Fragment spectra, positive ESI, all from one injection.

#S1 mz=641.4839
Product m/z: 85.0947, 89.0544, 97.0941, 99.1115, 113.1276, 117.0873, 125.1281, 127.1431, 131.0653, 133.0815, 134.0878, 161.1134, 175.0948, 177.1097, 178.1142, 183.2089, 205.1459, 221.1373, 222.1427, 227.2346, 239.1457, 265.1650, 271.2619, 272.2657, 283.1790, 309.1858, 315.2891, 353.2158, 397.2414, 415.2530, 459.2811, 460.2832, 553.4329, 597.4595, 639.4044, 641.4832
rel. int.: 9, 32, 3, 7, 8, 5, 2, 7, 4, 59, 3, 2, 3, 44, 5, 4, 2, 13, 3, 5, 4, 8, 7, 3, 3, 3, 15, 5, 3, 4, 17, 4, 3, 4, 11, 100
Ion formula probably C33H69O11+. This scan alone may not settle the call. tR 289 s.

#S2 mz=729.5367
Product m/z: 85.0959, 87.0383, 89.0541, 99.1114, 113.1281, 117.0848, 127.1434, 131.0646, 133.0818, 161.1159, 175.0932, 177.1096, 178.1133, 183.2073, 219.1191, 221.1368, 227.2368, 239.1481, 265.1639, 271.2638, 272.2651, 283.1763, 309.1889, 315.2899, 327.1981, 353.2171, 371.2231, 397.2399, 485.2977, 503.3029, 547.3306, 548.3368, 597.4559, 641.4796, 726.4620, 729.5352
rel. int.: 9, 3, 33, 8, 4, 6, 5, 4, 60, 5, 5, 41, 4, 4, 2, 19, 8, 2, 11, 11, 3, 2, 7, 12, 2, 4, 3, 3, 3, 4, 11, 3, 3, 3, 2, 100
annotation: -, -, -, -, -, -, -, -, -, C8H17O3+, -, C8H17O4+, -, -, -, C10H21O5+, C15H31O+, -, C12H25O6+, C17H35O2+, -, -, C14H29O7+, C19H39O3+, -, C16H33O8+, -, C18H37O9+, C22H45O11+, C22H47O12+, C24H51O13+, -, C31H65O10+, C33H69O11+ loss of C4H8O2, -, C37H77O13+ (precursor)
Likely formula C37H76O13 ([M+H]+, ion C37H77O13+). tR 290 s.
Possible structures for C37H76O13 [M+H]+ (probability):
  CCCCCCCCCCCCCOCCOCCOCCOCCOCCOCCOCCOCCOCCOCCOCCOCCO 29%
  not listed 71%

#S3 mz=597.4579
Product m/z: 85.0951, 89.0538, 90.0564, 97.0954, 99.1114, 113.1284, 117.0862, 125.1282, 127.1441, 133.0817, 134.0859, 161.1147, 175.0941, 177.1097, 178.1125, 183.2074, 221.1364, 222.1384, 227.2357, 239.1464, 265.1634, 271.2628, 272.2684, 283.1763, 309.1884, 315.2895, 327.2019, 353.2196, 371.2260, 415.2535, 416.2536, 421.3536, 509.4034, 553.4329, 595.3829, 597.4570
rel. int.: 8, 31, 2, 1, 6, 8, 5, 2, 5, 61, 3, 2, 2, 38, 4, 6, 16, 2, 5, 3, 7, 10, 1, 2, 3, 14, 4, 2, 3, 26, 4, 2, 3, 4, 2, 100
Likely formula C31H64O10 ([M+H]+, ion C31H65O10+). tR 291 s.

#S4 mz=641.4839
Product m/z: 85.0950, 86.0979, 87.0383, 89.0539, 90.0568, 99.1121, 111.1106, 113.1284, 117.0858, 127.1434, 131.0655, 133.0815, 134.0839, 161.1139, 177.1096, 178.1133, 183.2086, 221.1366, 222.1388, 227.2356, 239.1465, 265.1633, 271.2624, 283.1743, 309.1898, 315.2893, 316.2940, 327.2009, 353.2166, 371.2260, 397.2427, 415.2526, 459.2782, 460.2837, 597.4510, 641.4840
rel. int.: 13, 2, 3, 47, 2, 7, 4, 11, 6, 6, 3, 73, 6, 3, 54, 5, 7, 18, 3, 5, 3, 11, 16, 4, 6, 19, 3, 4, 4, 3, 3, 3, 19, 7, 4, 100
Composition C33H69O11+; not identified further. tR 291 s.

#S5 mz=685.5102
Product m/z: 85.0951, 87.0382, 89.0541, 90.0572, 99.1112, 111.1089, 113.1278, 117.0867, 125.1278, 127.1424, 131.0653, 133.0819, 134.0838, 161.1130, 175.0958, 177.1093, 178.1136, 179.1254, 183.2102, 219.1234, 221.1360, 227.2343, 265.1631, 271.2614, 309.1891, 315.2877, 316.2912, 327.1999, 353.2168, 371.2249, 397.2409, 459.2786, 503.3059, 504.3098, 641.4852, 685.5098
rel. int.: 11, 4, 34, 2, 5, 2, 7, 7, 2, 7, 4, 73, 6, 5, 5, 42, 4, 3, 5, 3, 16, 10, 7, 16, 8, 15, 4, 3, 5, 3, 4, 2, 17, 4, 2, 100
Ion formula probably C35H73O12+. This scan alone may not settle the call. tR 291 s.

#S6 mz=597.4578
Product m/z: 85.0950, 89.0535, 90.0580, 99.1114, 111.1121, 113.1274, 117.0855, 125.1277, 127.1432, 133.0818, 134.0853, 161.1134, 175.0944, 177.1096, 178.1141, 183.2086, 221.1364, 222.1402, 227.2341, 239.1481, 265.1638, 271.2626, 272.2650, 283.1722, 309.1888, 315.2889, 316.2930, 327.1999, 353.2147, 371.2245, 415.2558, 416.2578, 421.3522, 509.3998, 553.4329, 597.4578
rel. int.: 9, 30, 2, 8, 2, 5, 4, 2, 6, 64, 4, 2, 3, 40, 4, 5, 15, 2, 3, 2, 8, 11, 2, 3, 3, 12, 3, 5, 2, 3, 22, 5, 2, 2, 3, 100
Likely formula C31H64O10 ([M+H]+, ion C31H65O10+). tR 292 s.

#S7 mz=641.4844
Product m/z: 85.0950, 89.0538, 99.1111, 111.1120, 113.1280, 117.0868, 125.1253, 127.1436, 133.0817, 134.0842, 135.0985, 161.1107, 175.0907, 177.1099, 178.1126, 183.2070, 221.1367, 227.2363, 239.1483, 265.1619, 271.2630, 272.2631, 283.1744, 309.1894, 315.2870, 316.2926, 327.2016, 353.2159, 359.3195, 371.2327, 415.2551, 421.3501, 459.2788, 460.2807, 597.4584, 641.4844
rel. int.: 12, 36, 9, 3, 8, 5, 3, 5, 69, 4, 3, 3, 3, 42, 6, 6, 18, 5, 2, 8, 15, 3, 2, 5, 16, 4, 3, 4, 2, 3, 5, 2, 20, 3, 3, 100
Ion formula probably C33H69O11+. This scan alone may not settle the call. tR 292 s.

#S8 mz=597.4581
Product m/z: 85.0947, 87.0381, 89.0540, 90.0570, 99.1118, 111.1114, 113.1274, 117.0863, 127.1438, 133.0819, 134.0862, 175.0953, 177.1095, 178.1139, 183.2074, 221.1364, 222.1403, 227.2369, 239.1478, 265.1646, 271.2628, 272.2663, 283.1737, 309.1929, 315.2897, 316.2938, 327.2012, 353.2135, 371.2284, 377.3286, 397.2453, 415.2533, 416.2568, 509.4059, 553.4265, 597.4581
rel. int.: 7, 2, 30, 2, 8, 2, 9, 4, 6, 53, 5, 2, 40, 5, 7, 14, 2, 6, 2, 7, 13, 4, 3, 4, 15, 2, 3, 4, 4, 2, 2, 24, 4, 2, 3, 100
Likely formula C31H64O10 ([M+H]+, ion C31H65O10+). tR 293 s.

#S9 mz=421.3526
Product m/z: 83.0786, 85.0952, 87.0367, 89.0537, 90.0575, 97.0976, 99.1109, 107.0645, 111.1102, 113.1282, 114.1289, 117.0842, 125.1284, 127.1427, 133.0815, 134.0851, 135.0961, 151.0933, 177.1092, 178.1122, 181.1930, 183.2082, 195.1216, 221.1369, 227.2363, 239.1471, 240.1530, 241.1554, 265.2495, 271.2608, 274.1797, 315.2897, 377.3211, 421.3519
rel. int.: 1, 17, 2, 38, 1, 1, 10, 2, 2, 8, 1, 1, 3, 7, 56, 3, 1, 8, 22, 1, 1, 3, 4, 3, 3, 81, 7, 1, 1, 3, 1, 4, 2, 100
Composition C23H49O6+; not identified further. This scan alone may not settle the call. tR 294 s.

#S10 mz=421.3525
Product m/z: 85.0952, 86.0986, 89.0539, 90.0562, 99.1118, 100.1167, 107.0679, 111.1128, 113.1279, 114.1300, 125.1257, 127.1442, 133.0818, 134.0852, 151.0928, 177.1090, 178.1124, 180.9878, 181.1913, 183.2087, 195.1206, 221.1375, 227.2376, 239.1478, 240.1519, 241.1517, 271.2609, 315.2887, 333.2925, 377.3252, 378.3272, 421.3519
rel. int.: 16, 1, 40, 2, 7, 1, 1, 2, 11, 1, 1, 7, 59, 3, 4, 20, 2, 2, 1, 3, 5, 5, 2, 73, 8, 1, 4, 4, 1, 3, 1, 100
Composition C23H49O6+; not identified further. This scan alone may not settle the call. tR 294 s.

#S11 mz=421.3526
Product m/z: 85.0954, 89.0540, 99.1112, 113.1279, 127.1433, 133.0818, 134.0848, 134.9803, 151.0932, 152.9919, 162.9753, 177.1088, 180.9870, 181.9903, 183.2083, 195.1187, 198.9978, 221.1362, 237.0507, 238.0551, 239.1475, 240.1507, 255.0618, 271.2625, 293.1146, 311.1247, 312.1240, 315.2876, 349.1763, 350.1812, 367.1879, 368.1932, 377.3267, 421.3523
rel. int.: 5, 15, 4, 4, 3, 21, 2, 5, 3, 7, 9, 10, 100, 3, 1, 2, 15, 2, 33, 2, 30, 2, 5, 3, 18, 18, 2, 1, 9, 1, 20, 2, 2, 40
Composition C23H49O6+; not identified further. This scan alone may not settle the call. Much of the strong signal is not assigned to this ion. tR 295 s.

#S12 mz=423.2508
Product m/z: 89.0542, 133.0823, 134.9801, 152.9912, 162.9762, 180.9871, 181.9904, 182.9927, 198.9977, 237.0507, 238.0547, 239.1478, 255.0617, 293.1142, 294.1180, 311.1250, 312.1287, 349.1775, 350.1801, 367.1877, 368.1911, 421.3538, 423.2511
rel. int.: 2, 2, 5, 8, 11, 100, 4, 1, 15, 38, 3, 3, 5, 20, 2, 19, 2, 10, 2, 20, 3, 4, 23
annotation: -, -, -, -, -, C4H6O6P+, -, -, C4H8O7P+, C8H14O6P+, -, -, C8H16O7P+, C12H22O6P+, -, C12H24O7P+, -, C16H30O6P+ loss of C4H10O, -, C16H32O7P+ loss of C4H8, -, -, C20H40O7P+ (precursor)
[M+H]+ of C20H39O7P, probably dibutyl 2-dibutoxyphosphorylbutanedioate, CCCCOC(=O)CC(C(=O)OCCCC)P(=O)(OCCCC)OCCCC. tR 296 s.
Possible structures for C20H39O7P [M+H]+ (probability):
  dibutyl 2-dibutoxyphosphorylbutanedioate, CCCCOC(=O)CC(C(=O)OCCCC)P(=O)(OCCCC)OCCCC 76%
  not listed 24%

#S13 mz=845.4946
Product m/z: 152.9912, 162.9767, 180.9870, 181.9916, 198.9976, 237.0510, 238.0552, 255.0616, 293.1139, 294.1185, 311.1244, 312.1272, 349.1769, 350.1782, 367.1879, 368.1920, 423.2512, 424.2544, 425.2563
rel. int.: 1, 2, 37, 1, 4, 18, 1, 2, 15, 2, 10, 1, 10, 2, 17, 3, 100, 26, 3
annotation: -, -, C4H6O6P+, -, -, C8H14O6P+, -, -, -, -, -, -, -, -, -, -, -, -, -
Ion formula probably C40H79O14P2+. tR 296 s.

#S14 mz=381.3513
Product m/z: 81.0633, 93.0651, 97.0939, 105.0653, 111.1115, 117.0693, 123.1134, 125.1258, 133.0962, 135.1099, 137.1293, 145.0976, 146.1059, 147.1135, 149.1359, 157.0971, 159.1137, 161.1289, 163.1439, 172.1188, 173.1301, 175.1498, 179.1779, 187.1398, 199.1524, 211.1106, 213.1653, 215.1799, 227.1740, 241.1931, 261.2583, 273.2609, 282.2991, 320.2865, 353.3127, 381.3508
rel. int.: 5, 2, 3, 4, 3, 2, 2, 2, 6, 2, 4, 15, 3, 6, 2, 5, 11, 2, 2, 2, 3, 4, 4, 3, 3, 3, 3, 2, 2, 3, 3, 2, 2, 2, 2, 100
Ion formula probably C28H45+. tR 303 s.

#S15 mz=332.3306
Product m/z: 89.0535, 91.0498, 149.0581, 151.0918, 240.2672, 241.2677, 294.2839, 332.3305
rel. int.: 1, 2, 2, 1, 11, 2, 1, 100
annotation: -, -, -, -, C16H34N+ loss of C7H8, -, -, C23H42N+ (precursor)
[M]+ of C23H42N; a weak lead is Benzyl-dimethyl-tetradecylammonium, CCCCCCCCCCCCCC[N+](C)(C)Cc1ccccc1 or something close to it. Class: Benzene and substituted derivatives. This scan alone may not settle the call. tR 306 s.
Possible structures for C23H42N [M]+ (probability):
  Benzyl-dimethyl-tetradecylammonium, CCCCCCCCCCCCCC[N+](C)(C)Cc1ccccc1 59%
  benzyl-dodecyl-diethylazanium, CCCCCCCCCCCC[N+](CC)(CC)Cc1ccccc1 5%
  not listed 36%

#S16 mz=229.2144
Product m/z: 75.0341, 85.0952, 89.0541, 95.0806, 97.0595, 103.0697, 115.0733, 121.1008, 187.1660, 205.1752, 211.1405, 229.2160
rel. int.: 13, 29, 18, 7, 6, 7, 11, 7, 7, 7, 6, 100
Composition C14H29O2+; not identified further. This scan alone may not settle the call. tR 306 s.

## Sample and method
Source: Homo sapiens
MS platform: maXis
Run details: material: skin; clinical group: healthy
Data set: DrugMetabolism
Accession: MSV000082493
